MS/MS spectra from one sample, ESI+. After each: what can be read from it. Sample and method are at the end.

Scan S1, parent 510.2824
abundant [>30%]: m/z 62.0608 [C2H8NO+] / 126.1279 [C8H16N+] / 220.1695 [C14H22NO+] / 238.1802 [C14H24NO2+] / 335.2575 [C21H35O3+] / 374.1718 / 392.1833 [C17H31NO7P+]
less abundant [10-30%]: m/z 67.0549 [C5H7+] / 81.0706 [C6H9+] / 93.0703 [C7H9+] / 95.0859 [C7H11+] / 107.0858 [C8H11+] / 121.1015 [C9H13+] / 149.1326 [C11H17+] / 173.0208 [C3H10O6P+] / 177.1274 [C12H17O+] / 261.2214 [C18H29O+] / 269.1741 [C15H25O4+] / 294.2063 [C17H28NO3+] / 304.2643 [C20H34NO+] / 312.2151 / 317.2480 [C21H33O2+] / 318.1456 / 336.1585 / 458.2661 / 466.2483 / 476.2756
low abundance [<10%]: m/z 80.0500 [C5H6N+] / 112.1124 [C7H14N+] / 119.0859 [C9H11+] / 133.1010 [C10H13+] / 173.1324 [C13H17+] / 216.0635 [C5H15NO6P+] / 243.2110 [C18H27+] / 300.1347 / 369.2631 [C21H37O5+]
What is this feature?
Best ion formula, uncertain: C23H45NO9P+. This ion alone may not settle the call. Estimated probability 0.70. tR 6.9 min.

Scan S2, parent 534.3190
abundant [>30%]: m/z 104.1073 [C5H14NO+] / 184.0733 [C5H15NO4P+]
less abundant [10-30%]: m/z 534.3185 [precursor]
low abundance [<10%]: m/z 86.0969 [C5H12N+] / 434.2312 [C20H37NO7P+] / 516.3081 [C26H47NO7P+ loss of H2O]
Best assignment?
Probably PC 18:2, C26H48NO8P, as [M+H]+. Estimated probability 0.88. tR 7.0 min.

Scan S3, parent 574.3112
abundant [>30%]: m/z 104.1073 [C5H14NO+] / 427.1491 / 486.2224 [C21H38NNaO8P+ loss of C5H12O]
less abundant [10-30%]: m/z 57.0707 [C4H9+] / 69.0705 [C5H9+] / 71.0863 [C5H11+] / 81.0704 [C6H9+] / 83.0859 [C6H11+] / 86.0970 [C5H12N+] / 95.0859 [C7H11+] / 97.1013 [C7H13+] / 146.9817 [C2H5NaO4P+] / 261.0733 / 387.1174 [C15H25NaO8P+] / 391.2417 / 515.2373 [C23H41NaO9P+ loss of C3H9N]
low abundance [<10%]: m/z 55.0550 [C4H7+] / 67.0549 [C5H7+] / 79.0548 [C6H7+] / 85.1016 [C6H13+] / 93.0703 [C7H9+] / 96.0892 / 107.0856 [C8H11+] / 109.1012 [C8H13+] / 111.1170 [C8H15+] / 121.1014 [C9H13+] / 123.1167 [C9H15+] / 135.1170 [C10H15+] / 206.0547 [C5H14NNaO4P+] / 232.0701 / 263.1261 [C13H20NaO4+] / 303.1563 / 373.2360 / 446.1911 [C18H34NNaO8P+] / 497.2264 / 574.3079 [precursor]
Annotation?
Tentatively the lipid LPC 18:2;O2 (C26H50NO9P, [M+Na]+). Estimated probability 0.53. tR 7.0 min.

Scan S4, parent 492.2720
abundant [>30%]: m/z 166.1589 [C11H20N+] / 229.1433 [C12H21O4+] / 351.2527 [C21H35O4+]
less abundant [10-30%]: m/z 109.1014 [C8H13+] / 184.1696 [C11H22NO+] / 264.1358 [C11H23NO4P+] / 277.2158 [C18H29O2+] / 474.2612 [C23H41NO7P+ loss of H2O] / 492.2722 [precursor]
low abundance [<10%]: m/z 62.0607 [C2H8NO+] / 67.0548 [C5H7+] / 81.0705 / 82.0656 / 93.0702 / 95.0862 / 107.0857 / 137.0963 / 153.0907 [C9H13O2+] / 155.1064 / 161.1326 / 173.1173 [C9H17O3+] / 189.1115 / 227.1276 [C12H19O4+] / 241.1944 / 259.2049 [C18H27O+] / 307.0951 [C12H20O7P+] / 320.2570 / 325.1035 / 334.1414 / 338.1721 / 352.1516 / 431.2198 [C21H36O7P+ loss of C2H7NO] / 456.2502
What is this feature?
Best ion formula, uncertain: C23H43NO8P+. A better scan would help confirm this. Estimated probability 0.78. tR 7.0 min.

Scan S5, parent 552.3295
abundant [>30%]: m/z 104.1073 [C5H14NO+] / 184.0732 [C5H15NO4P+]
less abundant [10-30%]: m/z 424.2089 [C18H35NO8P+] / 518.3238
low abundance [<10%]: m/z 58.0658 / 59.0737 / 60.0815 / 86.0969 [C5H12N+] / 124.9998 / 222.0890 / 256.0942 / 299.1122 / 312.1199 / 331.1021 / 406.1985 / 534.3189 [C26H49NO8P+ loss of H2O] / 552.3292 [precursor]
Annotation?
Tentatively the lipid LPC 18:2;O2 (C26H50NO9P, [M+H]+). Estimated probability 0.91. tR 7.1 min.

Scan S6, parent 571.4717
abundant [>30%]: m/z 69.0705 [C5H9+] / 83.0861 [C6H11+] / 97.1016 [C7H13+] / 571.4718 [precursor]
less abundant [10-30%]: m/z 55.0550 [C4H7+] / 57.0706 [C4H9+] / 67.0549 [C5H7+] / 71.0862 [C5H11+] / 79.0548 [C6H7+] / 81.0704 [C6H9+] / 93.0703 [C7H9+] / 95.0859 [C7H11+] / 107.0858 [C8H11+] / 109.1015 [C8H13+] / 111.1170 [C8H15+] / 121.1013 [C9H13+] / 135.1168 [C10H15+]
low abundance [<10%]: m/z 85.1017 [C6H13+] / 91.0546 [C7H7+] / 105.0704 [C8H9+] / 117.0701 [C9H9+] / 119.0857 [C9H11+] / 123.1168 [C9H15+] / 125.1325 [C9H17+] / 131.0857 [C10H11+] / 133.1010 [C10H13+] / 145.1013 [C11H13+] / 147.1165 [C11H15+] / 149.1325 [C11H17+] / 159.1167 [C12H15+] / 161.1325 [C12H17+] / 163.1484 [C12H19+] / 173.1325 [C13H17+] / 175.1481 [C13H19+] / 261.2205 / 317.2469 [C21H33O2+]
Identity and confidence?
Best ion formula, uncertain: C37H63O4+. tR 7.1 min.

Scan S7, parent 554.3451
abundant [>30%]: m/z 104.1072 [C5H14NO+] / 184.0731 [C5H15NO4P+] / 424.2089 [C18H35NO8P+]
less abundant [10-30%]: m/z 520.3394
low abundance [<10%]: m/z 60.0815 / 86.0969 [C5H12N+] / 258.1098 / 406.1980 / 536.3343 [C26H51NO8P+ loss of H2O] / 554.3448 [precursor]
What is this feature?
Tentatively the lipid PC 18:0;O (C26H52NO9P, [M+H]+). Estimated probability 0.90. tR 7.3 min.

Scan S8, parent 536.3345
abundant [>30%]: m/z 104.1073 [C5H14NO+] / 184.0733 [C5H15NO4P+] / 536.3345 [precursor]
low abundance [<10%]: m/z 60.0815 / 86.0969 [C5H12N+] / 258.1092 / 406.1994 / 518.3241 [C26H49NO7P+ loss of H2O]
What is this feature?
Tentatively the lipid LPC 18:2;O (C26H50NO8P, [M+H]+). Estimated probability 0.95. tR 7.4 min.

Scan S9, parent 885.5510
abundant [>30%]: m/z 547.2336 [C33H31N4O4+] / 607.2543 [C35H35N4O6+]
less abundant [10-30%]: m/z 579.2598 [C34H35N4O5+] / 606.2463 [C35H34N4O6+•] / 885.5507 [precursor]
low abundance [<10%]: m/z 519.2401 / 546.2207 / 575.2267 / 857.5560 [C54H73N4O5+ loss of CO]
Annotation?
[M+H]+ of C55H72N4O6; a weak lead is Pheophytin-b, C=Cc1c(C)c2cc3nc(c4c5[nH]c(cc6nc(cc1[nH]2)C(C=O)=C6CC)c(C)c5C(=O)C4C(=O)OC)C(CCC(=O)OCC=C(C)CCCC(C)CCCC(C)CCCC(C)C)C3C or something close to it. Estimated probability 0.67. tR 7.5 min.
Candidates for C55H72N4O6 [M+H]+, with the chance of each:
  67% Pheophytin-b, C=Cc1c(C)c2cc3nc(c4c5[nH]c(cc6nc(cc1[nH]2)C(C=O)=C6CC)c(C)c5C(=O)C4C(=O)OC)C(CCC(=O)OCC=C(C)CCCC(C)CCCC(C)CCCC(C)C)C3C
  33% not listed

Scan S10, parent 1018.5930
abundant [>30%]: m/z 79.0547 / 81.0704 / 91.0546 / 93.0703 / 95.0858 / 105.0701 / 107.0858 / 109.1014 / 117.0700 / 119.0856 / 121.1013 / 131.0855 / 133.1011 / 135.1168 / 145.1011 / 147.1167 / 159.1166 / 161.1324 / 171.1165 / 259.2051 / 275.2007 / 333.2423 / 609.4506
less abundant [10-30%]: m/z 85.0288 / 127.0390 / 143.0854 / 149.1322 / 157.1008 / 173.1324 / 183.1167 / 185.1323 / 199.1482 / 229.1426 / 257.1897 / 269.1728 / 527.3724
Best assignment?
Small ions: 173.1324 C13H17+, 171.1165 C13H15+, 161.1324 C12H17+, 159.1166 C12H15+, 149.1322 C11H17+, 147.1167 C11H15+, 145.1011 C11H13+, 143.0854 C11H11+, 135.1168 C10H15+, 133.1011 C10H13+, 131.0855 C10H11+, 127.0390 C6H7O3+, 121.1013 C9H13+, 119.0856 C9H11+, 117.0700 C9H9+, 109.1014 C8H13+, 107.0858 C8H11+, 105.0701 C8H9+, 95.0858 C7H11+, 93.0703 C7H9+, 91.0546 C7H7+, 85.0288 C4H5O2+, 81.0704 C6H9+, 79.0547 C6H7+. Commonly read as 91.0546 (benzyl or tropylium), though other structures fit. tR 8.0 min.

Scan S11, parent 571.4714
abundant [>30%]: m/z 83.0860 [C6H11+] / 97.1015 [C7H13+] / 571.4716 [precursor]
less abundant [10-30%]: m/z 55.0550 [C4H7+] / 57.0706 [C4H9+] / 67.0549 [C5H7+] / 69.0705 [C5H9+] / 71.0862 [C5H11+] / 79.0548 [C6H7+] / 81.0704 [C6H9+] / 93.0703 [C7H9+] / 95.0859 [C7H11+] / 107.0857 [C8H11+] / 109.1014 [C8H13+] / 111.1171 [C8H15+] / 121.1013 [C9H13+] / 135.1168 [C10H15+]
low abundance [<10%]: m/z 85.1018 [C6H13+] / 91.0546 [C7H7+] / 105.0701 [C8H9+] / 117.0699 [C9H9+] / 119.0856 [C9H11+] / 123.1169 [C9H15+] / 125.1324 [C9H17+] / 131.0856 [C10H11+] / 133.1010 [C10H13+] / 145.1008 [C11H13+] / 147.1166 [C11H15+] / 149.1324 [C11H17+] / 159.1167 [C12H15+] / 161.1323 [C12H17+] / 173.1326 [C13H17+] / 175.1478 [C13H19+] / 187.1475 [C14H19+] / 261.2211 [C18H29O+] / 553.4977
What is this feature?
Best ion formula, uncertain: C37H63O4+. tR 8.0 min.

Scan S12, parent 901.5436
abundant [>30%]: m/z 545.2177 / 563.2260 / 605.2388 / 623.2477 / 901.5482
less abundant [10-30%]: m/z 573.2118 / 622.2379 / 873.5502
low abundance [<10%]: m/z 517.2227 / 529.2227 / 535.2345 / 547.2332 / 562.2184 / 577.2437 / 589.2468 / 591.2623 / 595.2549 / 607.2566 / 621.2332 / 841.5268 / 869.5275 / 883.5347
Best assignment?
Best ion formula, uncertain: C55H73N4O7+. tR 8.0 min.

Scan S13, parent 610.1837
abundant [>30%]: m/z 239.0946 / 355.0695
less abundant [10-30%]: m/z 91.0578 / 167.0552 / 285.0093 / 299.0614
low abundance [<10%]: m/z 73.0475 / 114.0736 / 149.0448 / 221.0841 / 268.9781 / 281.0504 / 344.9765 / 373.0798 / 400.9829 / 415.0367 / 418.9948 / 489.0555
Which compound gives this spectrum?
Reads as siloxane background ion. Estimated probability 0.95. tR 8.0 min.

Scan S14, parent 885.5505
abundant [>30%]: m/z 547.2336 [C33H31N4O4+] / 607.2545 [C35H35N4O6+]
less abundant [10-30%]: m/z 579.2597 [C34H35N4O5+] / 606.2464 [C35H34N4O6+•] / 885.5524 [precursor]
low abundance [<10%]: m/z 546.2233 / 575.2253 / 857.5546
What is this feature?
[M+H]+ of C55H72N4O6; a weak lead is Pheophytin-b, C=Cc1c(C)c2cc3nc(c4c5[nH]c(cc6nc(cc1[nH]2)C(C=O)=C6CC)c(C)c5C(=O)C4C(=O)OC)C(CCC(=O)OCC=C(C)CCCC(C)CCCC(C)CCCC(C)C)C3C or something close to it. Estimated probability 0.67. tR 8.0 min.
Candidates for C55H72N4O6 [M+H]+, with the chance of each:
  67% Pheophytin-b, C=Cc1c(C)c2cc3nc(c4c5[nH]c(cc6nc(cc1[nH]2)C(C=O)=C6CC)c(C)c5C(=O)C4C(=O)OC)C(CCC(=O)OCC=C(C)CCCC(C)CCCC(C)CCCC(C)C)C3C
  33% not listed

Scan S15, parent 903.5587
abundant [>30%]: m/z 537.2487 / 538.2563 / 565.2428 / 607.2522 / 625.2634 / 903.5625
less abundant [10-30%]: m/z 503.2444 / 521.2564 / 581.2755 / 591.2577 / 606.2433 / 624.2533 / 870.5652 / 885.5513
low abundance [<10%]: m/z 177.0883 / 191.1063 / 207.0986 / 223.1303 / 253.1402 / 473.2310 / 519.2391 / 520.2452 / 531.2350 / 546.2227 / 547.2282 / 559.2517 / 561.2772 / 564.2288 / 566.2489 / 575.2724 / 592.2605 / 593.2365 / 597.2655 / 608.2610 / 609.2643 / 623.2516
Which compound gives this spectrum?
Best ion formula, uncertain: C55H75N4O7+. tR 8.4 min.

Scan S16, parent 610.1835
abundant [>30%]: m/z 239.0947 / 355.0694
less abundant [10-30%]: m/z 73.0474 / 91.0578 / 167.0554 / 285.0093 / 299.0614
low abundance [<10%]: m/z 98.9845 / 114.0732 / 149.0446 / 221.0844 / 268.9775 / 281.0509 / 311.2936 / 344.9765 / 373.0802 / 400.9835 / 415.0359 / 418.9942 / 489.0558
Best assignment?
Reads as siloxane background ion. Estimated probability 0.95. tR 8.4 min.

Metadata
Organism or sample type: Paeonia
MS platform: Orbitrap Fusion
Study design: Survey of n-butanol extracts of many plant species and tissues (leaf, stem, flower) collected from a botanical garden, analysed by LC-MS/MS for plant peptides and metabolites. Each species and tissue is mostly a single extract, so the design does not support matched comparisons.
Material: leaf
Setting: botanical garden, adult live plants
Data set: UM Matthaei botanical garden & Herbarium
